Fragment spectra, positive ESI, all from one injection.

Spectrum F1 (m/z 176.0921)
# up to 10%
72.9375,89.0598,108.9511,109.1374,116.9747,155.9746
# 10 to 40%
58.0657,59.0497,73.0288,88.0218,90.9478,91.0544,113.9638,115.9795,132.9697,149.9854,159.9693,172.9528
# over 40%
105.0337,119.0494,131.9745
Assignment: Ion formula probably C7H14NO4+. Some main peaks are unassigned, so the spectrum may be mixed. RT = 1.5 min

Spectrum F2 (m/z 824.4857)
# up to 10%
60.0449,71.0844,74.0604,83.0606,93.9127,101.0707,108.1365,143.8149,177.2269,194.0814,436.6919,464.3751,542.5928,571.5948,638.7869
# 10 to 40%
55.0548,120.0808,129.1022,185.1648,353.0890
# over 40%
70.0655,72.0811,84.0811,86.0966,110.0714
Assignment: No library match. No confident formula. Fragments with one fitting formula: 129.1022 C6H13N2O+, 120.0808 C8H10N+, 110.0714 C5H8N3+, 101.0707 C4H9N2O+, 86.0966 C5H12N+, 84.0811 C5H10N+, 83.0606 C4H7N2+, 74.0604 C3H8NO+, 72.0811 C4H10N+, 70.0655 C4H8N+, 60.0449 C2H6NO+, 55.0548 C4H7+. Often a marker: 120.0808 (phenylalanine immonium), 110.0714 (histidine immonium), 86.0966 (leucine or isoleucine immonium); isomers are possible. RT = 3.6 min

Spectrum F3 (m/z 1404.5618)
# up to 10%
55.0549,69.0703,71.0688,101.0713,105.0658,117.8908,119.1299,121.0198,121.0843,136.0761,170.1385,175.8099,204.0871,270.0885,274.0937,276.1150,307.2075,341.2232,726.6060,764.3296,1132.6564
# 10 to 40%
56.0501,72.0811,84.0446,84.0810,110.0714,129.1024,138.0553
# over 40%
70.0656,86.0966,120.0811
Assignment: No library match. No confident formula. Fragments with one fitting formula: 138.0553 C7H8NO2+, 136.0761 C8H10NO+, 129.1024 C6H13N2O+, 120.0811 C8H10N+, 110.0714 C5H8N3+, 105.0658 C3H9N2O2+, 101.0713 C4H9N2O+, 86.0966 C5H12N+, 84.0810 C5H10N+, 84.0446 C4H6NO+, 72.0811 C4H10N+, 70.0656 C4H8N+, 69.0703 C5H9+. Often a marker: 120.0811 (phenylalanine immonium), 110.0714 (histidine immonium), 86.0966 (leucine or isoleucine immonium); isomers are possible. RT = 3.9 min

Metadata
Source: Mus musculus
MS platform: Q Exactive
Method: C18 positive mode DDA Q Exactive
Material: serum
Dataset: Maternal Infant Mouse Antibiotics
Keywords: antibiotics, milk
